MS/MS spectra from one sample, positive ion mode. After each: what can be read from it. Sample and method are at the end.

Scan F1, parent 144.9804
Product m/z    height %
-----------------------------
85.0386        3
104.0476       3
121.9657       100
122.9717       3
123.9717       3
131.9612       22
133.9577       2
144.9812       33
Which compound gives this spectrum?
Reads as inorganic or metal-containing ion. Observed at 580 s.

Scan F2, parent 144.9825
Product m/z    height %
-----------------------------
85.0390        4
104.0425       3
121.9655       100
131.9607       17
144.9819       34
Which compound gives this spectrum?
Reads as inorganic or metal-containing ion. Observed at 581 s.

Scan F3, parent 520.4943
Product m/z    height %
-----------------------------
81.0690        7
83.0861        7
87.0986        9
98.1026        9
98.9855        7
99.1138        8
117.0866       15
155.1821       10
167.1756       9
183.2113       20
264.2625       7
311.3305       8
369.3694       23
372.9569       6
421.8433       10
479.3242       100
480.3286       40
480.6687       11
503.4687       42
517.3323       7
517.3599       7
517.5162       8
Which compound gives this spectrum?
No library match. No formula scored well. Neutral losses: NH3 to 503.4687. By mass alone: 83.0861 C6H11+, 81.0690 C6H9+. Observed at 582 s.

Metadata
Species: Homo sapiens
MS platform: maXis
Study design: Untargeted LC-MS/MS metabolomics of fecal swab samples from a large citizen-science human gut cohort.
Clinical group: unhealthy (not otherwise specified)
Extract: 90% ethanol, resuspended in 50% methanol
Material: feces
Title: AmericanGut3K dataset
Keywords: Fecal
